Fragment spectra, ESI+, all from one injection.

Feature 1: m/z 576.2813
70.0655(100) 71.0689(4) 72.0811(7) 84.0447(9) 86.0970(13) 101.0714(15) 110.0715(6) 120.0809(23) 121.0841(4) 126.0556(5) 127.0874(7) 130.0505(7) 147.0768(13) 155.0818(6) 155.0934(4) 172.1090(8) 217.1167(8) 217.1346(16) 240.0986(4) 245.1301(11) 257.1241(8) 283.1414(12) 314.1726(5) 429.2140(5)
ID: Fragments with one fitting formula: 155.0818 C7H11N2O2+, 147.0768 C5H11N2O3+, 130.0505 C5H8NO3+, 126.0556 C6H8NO2+, 120.0809 C8H10N+, 110.0715 C5H8N3+, 101.0714 C4H9N2O+, 86.0970 C5H12N+, 84.0447 C4H6NO+, 72.0811 C4H10N+, 70.0655 C4H8N+. No formula scored well. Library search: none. Retention 3.1 min.

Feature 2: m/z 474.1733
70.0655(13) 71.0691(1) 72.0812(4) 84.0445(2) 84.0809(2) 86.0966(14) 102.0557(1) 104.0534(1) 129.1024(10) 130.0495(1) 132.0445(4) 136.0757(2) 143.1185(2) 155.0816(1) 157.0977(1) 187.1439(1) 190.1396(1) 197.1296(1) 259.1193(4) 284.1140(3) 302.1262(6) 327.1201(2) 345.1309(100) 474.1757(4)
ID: [M+H]+ of C20H23N7O7; best candidate, uncertain: Folinic acid, Nc1nc(=O)c2c([nH]1)NCC(CNc1ccc(C(=O)NC(CCC(=O)O)C(=O)O)cc1)N2C=O. Estimated probability 0.57. Retention 3.4 min.
Ranked candidates for C20H23N7O7 [M+H]+: Folinic acid, Nc1nc(=O)c2c([nH]1)NCC(CNc1ccc(C(=O)NC(CCC(=O)O)C(=O)O)cc1)N2C=O, p=0.57 | CN1C(=O)c2nc(N)nc(=O)n2CC1CNc1ccc(C(=O)NC(CCC(=O)O)C(=O)O)cc1, p=0.09 | Nc1nc(O)c2c(n1)NC(CNc1ccc(C(=O)NC(CCC(=O)O)C(=O)O)cc1)CN2C=O, p=0.08 | 10-Formyltetrahydrofolate, Nc1nc2c(c(=O)[nH]1)NC(CN(C=O)c1ccc(C(=O)NC(CCC(=O)O)C(=O)O)cc1)CN2, p=0.07 | something else, p=0.19
Peak formulas, by exact mass: 474.1757 = C20H24N7O7+ precursor | 345.1309 = C15H17N6O4+ | 259.1193 = C13H15N4O2+ | 132.0445 = C8H6NO+ | 129.1024 = C6H13N2O+ | 86.0966 = C5H12N+ | 72.0812 = C4H10N+ | 70.0655 = C4H8N+

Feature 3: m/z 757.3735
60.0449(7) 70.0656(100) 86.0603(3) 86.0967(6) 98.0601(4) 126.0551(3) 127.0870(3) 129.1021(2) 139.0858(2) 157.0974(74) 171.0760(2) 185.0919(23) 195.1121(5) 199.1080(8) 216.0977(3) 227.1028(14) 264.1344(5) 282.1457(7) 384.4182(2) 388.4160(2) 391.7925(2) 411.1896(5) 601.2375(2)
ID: C32H53N8O13+; most likely C32H52N8O13 as [M+H]+. No structure assigned. Estimated probability 0.76. Retention 4.0 min.
Peak formulas, by exact mass: 411.1896 = C19H23N8O3+ | 264.1344 = C13H18N3O3+ | 227.1028 = C10H15N2O4+ | 199.1080 = C9H15N2O3+ | 195.1121 = C10H15N2O2+ | 185.0919 = C8H13N2O3+ | 157.0974 = C7H13N2O2+ | 86.0967 = C5H12N+ | 70.0656 = C4H8N+ | 60.0449 = C2H6NO+

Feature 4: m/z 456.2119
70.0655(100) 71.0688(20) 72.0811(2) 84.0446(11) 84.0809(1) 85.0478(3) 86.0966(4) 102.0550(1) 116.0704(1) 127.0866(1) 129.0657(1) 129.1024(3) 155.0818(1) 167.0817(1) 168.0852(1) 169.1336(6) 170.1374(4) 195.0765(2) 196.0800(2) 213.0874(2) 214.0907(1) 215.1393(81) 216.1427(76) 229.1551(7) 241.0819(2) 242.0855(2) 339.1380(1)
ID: Fragments with one fitting formula: 169.1336 C9H17N2O+, 84.0446 C4H6NO+, 70.0655 C4H8N+. No formula scored well. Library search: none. Retention 4.4 min.

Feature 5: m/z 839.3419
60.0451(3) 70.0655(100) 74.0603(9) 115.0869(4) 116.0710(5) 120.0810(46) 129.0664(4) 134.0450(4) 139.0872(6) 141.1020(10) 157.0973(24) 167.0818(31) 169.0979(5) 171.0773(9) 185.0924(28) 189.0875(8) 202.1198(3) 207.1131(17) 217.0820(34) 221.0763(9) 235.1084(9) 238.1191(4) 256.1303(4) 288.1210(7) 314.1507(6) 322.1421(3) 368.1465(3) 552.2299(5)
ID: Fragments with one fitting formula: 169.0979 C8H13N2O2+, 167.0818 C8H11N2O2+, 157.0973 C7H13N2O2+, 141.1020 C7H13N2O+, 139.0872 C7H11N2O+, 120.0810 C8H10N+, 116.0710 C5H10NO2+, 74.0603 C3H8NO+, 70.0655 C4H8N+. No formula scored well. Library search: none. Retention 4.6 min.

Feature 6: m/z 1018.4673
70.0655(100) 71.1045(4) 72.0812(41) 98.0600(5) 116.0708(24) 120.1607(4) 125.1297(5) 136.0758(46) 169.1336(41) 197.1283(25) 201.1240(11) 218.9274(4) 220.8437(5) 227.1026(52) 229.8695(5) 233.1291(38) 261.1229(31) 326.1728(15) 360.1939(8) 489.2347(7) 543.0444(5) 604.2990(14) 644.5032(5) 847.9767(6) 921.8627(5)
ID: Fragments with one fitting formula: 169.1336 C9H17N2O+, 136.0758 C8H10NO+, 116.0708 C5H10NO2+, 72.0812 C4H10N+, 70.0655 C4H8N+. No formula scored well. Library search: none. Retention 4.6 min.

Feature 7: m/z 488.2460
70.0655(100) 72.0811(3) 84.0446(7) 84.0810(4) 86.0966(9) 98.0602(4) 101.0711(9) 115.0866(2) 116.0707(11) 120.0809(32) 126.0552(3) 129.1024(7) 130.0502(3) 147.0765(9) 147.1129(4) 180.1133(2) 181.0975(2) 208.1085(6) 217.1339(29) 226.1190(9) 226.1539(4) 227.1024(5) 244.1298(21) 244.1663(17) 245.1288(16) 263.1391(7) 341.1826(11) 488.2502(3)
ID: Fragments with one fitting formula: 147.0765 C5H11N2O3+, 129.1024 C6H13N2O+, 120.0809 C8H10N+, 116.0707 C5H10NO2+, 101.0711 C4H9N2O+, 86.0966 C5H12N+, 84.0446 C4H6NO+, 70.0655 C4H8N+. No formula scored well. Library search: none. Retention 4.7 min.

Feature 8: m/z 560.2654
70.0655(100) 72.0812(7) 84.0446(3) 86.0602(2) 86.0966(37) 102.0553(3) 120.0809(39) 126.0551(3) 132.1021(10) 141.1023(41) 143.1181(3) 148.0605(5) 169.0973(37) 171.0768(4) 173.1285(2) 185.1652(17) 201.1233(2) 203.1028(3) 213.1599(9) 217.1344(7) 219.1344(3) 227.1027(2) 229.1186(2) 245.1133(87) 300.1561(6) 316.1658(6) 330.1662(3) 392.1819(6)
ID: Fragments with one fitting formula: 169.0973 C8H13N2O2+, 141.1023 C7H13N2O+, 132.1021 C6H14NO2+, 120.0809 C8H10N+, 86.0966 C5H12N+, 72.0812 C4H10N+, 70.0655 C4H8N+. No formula scored well. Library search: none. Retention 4.8 min.

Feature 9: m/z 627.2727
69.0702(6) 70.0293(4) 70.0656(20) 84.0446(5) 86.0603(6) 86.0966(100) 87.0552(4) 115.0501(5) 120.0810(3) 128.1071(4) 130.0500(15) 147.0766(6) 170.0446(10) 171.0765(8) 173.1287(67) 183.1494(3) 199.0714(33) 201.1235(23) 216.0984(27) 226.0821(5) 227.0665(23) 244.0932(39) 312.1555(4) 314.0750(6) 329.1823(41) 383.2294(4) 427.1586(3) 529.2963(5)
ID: C23H44N6O12P+; most likely C23H43N6O12P as [M+H]+. No structure assigned. Estimated probability 0.74. Retention 4.8 min.
Peak formulas, by exact mass: 329.1823 = C14H25N4O5+ | 314.0750 = C8H17N3O8P+ | 312.1555 = C14H22N3O5+ | 244.0932 = C9H14N3O5+ | 226.0821 = C9H12N3O4+ | 216.0984 = C8H14N3O4+ | 173.1287 = C8H17N2O2+ | 147.0766 = C5H11N2O3+ | 130.0500 = C5H8NO3+ | 128.1071 = C7H14NO+ | 115.0501 = C4H7N2O2+ | 86.0966 = C5H12N+ | 86.0603 = C4H8NO+ | 84.0446 = C4H6NO+ | 70.0656 = C4H8N+ | 69.0702 = C5H9+

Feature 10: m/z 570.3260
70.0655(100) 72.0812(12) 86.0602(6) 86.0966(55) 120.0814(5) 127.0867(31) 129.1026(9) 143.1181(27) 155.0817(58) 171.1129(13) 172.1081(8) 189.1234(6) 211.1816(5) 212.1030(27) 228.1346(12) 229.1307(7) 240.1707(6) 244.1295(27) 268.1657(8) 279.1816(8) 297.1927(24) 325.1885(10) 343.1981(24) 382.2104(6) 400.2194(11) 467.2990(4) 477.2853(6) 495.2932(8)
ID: Tentative composition C25H44N7O8+. Estimated probability 0.53. Retention 4.9 min.
Peak formulas, by exact mass: 495.2932 = C23H39N6O6+ (C2H5NO2 lost) | 467.2990 = C22H39N6O5+ | 400.2194 = C17H30N5O6+ | 343.1981 = C15H27N4O5+ | 297.1927 = C14H25N4O3+ | 279.1816 = C14H23N4O2+ | 268.1657 = C13H22N3O3+ | 244.1295 = C10H18N3O4+ | 240.1707 = C12H22N3O2+ | 228.1346 = C10H18N3O3+ | 212.1030 = C9H14N3O3+ | 211.1816 = C12H23N2O+ | 189.1234 = C8H17N2O3+ | 172.1081 = C7H14N3O2+ | 171.1129 = C8H15N2O2+ | 155.0817 = C7H11N2O2+ | 143.1181 = C7H15N2O+ | 129.1026 = C6H13N2O+ | 127.0867 = C6H11N2O+ | 120.0814 = C8H10N+ | 86.0966 = C5H12N+ | 86.0602 = C4H8NO+ | 72.0812 = C4H10N+ | 70.0655 = C4H8N+

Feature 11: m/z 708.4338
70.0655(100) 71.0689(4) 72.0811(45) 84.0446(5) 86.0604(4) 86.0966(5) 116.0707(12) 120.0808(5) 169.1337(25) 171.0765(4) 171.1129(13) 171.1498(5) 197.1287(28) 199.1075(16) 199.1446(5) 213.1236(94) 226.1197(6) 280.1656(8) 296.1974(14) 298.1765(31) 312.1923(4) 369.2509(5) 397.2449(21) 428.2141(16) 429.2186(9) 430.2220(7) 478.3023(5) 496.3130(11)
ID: [M+H]+ of C34H57N7O9; a weak lead is CC(C)C(NC(=O)C(NC(=O)C1CCCN1C(=O)C(N)C(C)O)C(C)C)C(=O)NC(C(=O)N1CCCC1C(=O)N1CCCC1C(=O)O)C(C)C or something close to it. Estimated probability 0.53. Retention 5.1 min.
Ranked candidates for C34H57N7O9 [M+H]+: CC(C)C(NC(=O)C(NC(=O)C1CCCN1C(=O)C(N)C(C)O)C(C)C)C(=O)NC(C(=O)N1CCCC1C(=O)N1CCCC1C(=O)O)C(C)C, p=0.53 | something else, p=0.47
Peak formulas, by exact mass: 496.3130 = C24H42N5O6+ | 430.2220 = C24H32NO6+ | 428.2141 = C18H30N5O7+ | 369.2509 = C18H33N4O4+ | 298.1765 = C14H24N3O4+ | 296.1974 = C15H26N3O3+ | 280.1656 = C14H22N3O3+ | 226.1197 = C10H16N3O3+ | 213.1236 = C10H17N2O3+ | 199.1446 = C10H19N2O2+ | 199.1075 = C9H15N2O3+ | 197.1287 = C10H17N2O2+ | 171.1498 = C9H19N2O+ | 171.1129 = C8H15N2O2+ | 169.1337 = C9H17N2O+ | 120.0808 = C8H10N+ | 116.0707 = C5H10NO2+ | 86.0966 = C5H12N+ | 86.0604 = C4H8NO+ | 84.0446 = C4H6NO+ | 72.0811 = C4H10N+ | 70.0655 = C4H8N+

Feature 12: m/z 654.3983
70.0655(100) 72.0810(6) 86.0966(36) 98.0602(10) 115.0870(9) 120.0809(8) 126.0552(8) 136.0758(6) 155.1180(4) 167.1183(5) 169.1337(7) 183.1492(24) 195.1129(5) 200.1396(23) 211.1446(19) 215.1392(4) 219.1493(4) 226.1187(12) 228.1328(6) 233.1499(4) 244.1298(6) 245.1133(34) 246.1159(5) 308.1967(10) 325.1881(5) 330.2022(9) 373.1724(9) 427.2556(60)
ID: Tentative composition C34H52N7O6+. Estimated probability 0.56. Retention 5.1 min.
Peak formulas, by exact mass: 427.2556 = C20H35N4O6+ | 330.2022 = C15H28N3O5+ | 325.1881 = C15H25N4O4+ | 308.1967 = C16H26N3O3+ | 245.1133 = C10H17N2O5+ | 244.1298 = C10H18N3O4+ | 226.1187 = C10H16N3O3+ | 215.1392 = C10H19N2O3+ | 211.1446 = C11H19N2O2+ | 200.1396 = C9H18N3O2+ | 195.1129 = C10H15N2O2+ | 183.1492 = C10H19N2O+ | 169.1337 = C9H17N2O+ | 167.1183 = C9H15N2O+ | 155.1180 = C8H15N2O+ | 136.0758 = C8H10NO+ | 126.0552 = C6H8NO2+ | 120.0809 = C8H10N+ | 115.0870 = C5H11N2O+ | 98.0602 = C5H8NO+ | 86.0966 = C5H12N+ | 72.0810 = C4H10N+ | 70.0655 = C4H8N+

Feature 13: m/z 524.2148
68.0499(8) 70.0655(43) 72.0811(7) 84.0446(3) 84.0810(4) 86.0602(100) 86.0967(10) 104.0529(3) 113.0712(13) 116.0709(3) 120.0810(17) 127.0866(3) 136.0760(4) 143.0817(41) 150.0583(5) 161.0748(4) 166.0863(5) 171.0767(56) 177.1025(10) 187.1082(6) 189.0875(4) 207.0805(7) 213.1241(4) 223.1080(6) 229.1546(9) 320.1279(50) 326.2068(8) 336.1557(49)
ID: Fragments with one fitting formula: 171.0767 C7H11N2O3+, 143.0817 C6H11N2O2+, 120.0810 C8H10N+, 113.0712 C5H9N2O+, 86.0967 C5H12N+, 86.0602 C4H8NO+, 72.0811 C4H10N+, 70.0655 C4H8N+, 68.0499 C4H6N+. Ranked ion formulas (unconfirmed): C26H30N5O7+ (score 0.19, explains 97%). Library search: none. Retention 5.1 min.

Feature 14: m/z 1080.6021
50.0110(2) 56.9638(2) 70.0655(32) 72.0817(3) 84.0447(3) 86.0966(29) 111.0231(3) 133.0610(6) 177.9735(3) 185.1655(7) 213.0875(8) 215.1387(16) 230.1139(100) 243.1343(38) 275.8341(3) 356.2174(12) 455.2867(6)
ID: Fragments with one fitting formula: 86.0966 C5H12N+, 70.0655 C4H8N+. No formula scored well. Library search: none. Retention 5.3 min.

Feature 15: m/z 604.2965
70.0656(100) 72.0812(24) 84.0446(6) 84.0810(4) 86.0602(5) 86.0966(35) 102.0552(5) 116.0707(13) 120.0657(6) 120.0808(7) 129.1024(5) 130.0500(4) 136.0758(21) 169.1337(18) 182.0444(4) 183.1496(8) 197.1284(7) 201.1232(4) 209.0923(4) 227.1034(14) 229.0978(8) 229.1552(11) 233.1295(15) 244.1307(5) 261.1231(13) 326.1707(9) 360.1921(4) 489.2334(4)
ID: [M+H]+ of C29H41N5O9; a weak lead is beta-casochemotide-1, CC(C)C(NC(=O)C1CCCN1C(=O)C(N)Cc1ccc(O)cc1)C(=O)NC(CCC(=O)O)C(=O)N1CCCC1C(=O)O or something close to it. Likely class: Polypeptides. Estimated probability 0.52. Retention 5.3 min.
Ranked candidates for C29H41N5O9 [M+H]+: beta-casochemotide-1, CC(C)C(NC(=O)C1CCCN1C(=O)C(N)Cc1ccc(O)cc1)C(=O)NC(CCC(=O)O)C(=O)N1CCCC1C(=O)O, p=0.43 | something else, p=0.57
Peak formulas, by exact mass: 360.1921 = C19H26N3O4+ | 326.1707 = C15H24N3O5+ | 261.1231 = C14H17N2O3+ | 233.1295 = C13H17N2O2+ | 229.1552 = C11H21N2O3+ | 229.0978 = C13H13N2O2+ | 227.1034 = C10H15N2O4+ | 197.1284 = C10H17N2O2+ | 183.1496 = C10H19N2O+ | 169.1337 = C9H17N2O+ | 136.0758 = C8H10NO+ | 129.1024 = C6H13N2O+ | 120.0808 = C8H10N+ | 120.0657 = C4H10NO3+ | 116.0707 = C5H10NO2+ | 102.0552 = C4H8NO2+ | 86.0966 = C5H12N+ | 86.0602 = C4H8NO+ | 84.0810 = C5H10N+ | 84.0446 = C4H6NO+ | 72.0812 = C4H10N+ | 70.0656 = C4H8N+

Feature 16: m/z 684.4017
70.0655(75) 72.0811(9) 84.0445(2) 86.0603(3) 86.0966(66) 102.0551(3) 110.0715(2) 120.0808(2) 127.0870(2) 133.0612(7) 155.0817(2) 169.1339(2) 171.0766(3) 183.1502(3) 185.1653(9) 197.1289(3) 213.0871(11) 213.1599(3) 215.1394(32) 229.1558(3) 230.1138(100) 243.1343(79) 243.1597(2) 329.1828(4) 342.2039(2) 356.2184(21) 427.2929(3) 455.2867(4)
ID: Fragments with one fitting formula: 86.0966 C5H12N+, 72.0811 C4H10N+, 70.0655 C4H8N+. Ranked ion formulas (unconfirmed): C41H54N3O6+ (score 0.10, explains 95%). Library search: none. Retention 5.4 min.

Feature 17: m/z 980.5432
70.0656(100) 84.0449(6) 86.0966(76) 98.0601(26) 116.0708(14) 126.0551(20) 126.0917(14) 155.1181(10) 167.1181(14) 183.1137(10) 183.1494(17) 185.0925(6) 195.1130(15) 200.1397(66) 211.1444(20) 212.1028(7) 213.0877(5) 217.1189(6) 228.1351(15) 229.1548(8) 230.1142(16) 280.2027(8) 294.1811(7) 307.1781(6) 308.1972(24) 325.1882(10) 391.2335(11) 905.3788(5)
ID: Tentative composition C44H74N11O14+. Estimated probability 0.59. Retention 5.4 min.
Peak formulas, by exact mass: 308.1972 = C16H26N3O3+ | 294.1811 = C15H24N3O3+ | 280.2027 = C15H26N3O2+ | 229.1548 = C11H21N2O3+ | 228.1351 = C10H18N3O3+ | 212.1028 = C9H14N3O3+ | 211.1444 = C11H19N2O2+ | 200.1397 = C9H18N3O2+ | 195.1130 = C10H15N2O2+ | 185.0925 = C8H13N2O3+ | 183.1494 = C10H19N2O+ | 183.1137 = C9H15N2O2+ | 167.1181 = C9H15N2O+ | 155.1181 = C8H15N2O+ | 126.0917 = C7H12NO+ | 126.0551 = C6H8NO2+ | 116.0708 = C5H10NO2+ | 98.0601 = C5H8NO+ | 86.0966 = C5H12N+ | 84.0449 = C4H6NO+ | 70.0656 = C4H8N+

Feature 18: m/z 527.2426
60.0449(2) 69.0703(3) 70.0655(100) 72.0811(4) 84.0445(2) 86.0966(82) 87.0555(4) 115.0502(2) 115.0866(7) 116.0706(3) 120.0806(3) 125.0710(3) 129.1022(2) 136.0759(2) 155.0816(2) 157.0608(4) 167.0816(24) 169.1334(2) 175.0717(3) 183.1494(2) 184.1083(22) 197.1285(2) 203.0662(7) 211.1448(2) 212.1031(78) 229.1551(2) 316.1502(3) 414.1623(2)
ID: Fragments with one fitting formula: 167.0816 C8H11N2O2+, 115.0866 C5H11N2O+, 86.0966 C5H12N+, 70.0655 C4H8N+. No formula scored well. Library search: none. Retention 5.5 min.

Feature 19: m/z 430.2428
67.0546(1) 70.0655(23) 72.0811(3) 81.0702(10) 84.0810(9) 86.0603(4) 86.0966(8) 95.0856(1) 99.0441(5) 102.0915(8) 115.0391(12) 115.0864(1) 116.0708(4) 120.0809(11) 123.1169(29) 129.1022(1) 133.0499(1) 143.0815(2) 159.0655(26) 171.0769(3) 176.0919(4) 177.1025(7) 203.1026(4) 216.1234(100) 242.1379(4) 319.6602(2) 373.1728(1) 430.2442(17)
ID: [M+H]+ of C21H35NO8, probably COC(=O)CCC(=O)OCCN1C(C)(C)CC(OC(=O)CCC(=O)OC)CC1(C)C. Estimated probability 0.75. Retention 5.5 min.
Ranked candidates for C21H35NO8 [M+H]+: COC(=O)CCC(=O)OCCN1C(C)(C)CC(OC(=O)CCC(=O)OC)CC1(C)C, p=0.75 | something else, p=0.25
Peak formulas, by exact mass: 430.2442 = C21H36NO8+ precursor | 216.1234 = C10H18NO4+ | 159.0655 = C7H11O4+ (*CCOC(=O)CCC(=O)OC) | 123.1169 = C9H15+ | 120.0809 = C8H10N+ | 115.0391 = C5H7O3+ (*C(=O)CCC(=O)OC) | 102.0915 = C5H12NO+ | 99.0441 = C5H7O2+ | 86.0966 = C5H12N+ | 84.0810 = C5H10N+ tetrahydropyridinium (piperidine type) | 81.0702 = C6H9+ | 70.0655 = C4H8N+

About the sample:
Source: Bacteroides thetaiotaomicron
MS platform: Q Exactive
Study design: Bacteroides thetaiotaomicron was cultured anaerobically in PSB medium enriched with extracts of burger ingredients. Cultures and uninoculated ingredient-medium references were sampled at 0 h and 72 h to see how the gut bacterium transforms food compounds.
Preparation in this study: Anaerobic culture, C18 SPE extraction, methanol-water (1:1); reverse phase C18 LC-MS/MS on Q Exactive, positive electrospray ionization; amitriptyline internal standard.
Extract: C18 SPE, methanol-water (1:1)
Treatment: Buns extract
Method: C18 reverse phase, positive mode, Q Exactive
Medium: PSB
Time: 72 h
Strain: VPI-5482
Study: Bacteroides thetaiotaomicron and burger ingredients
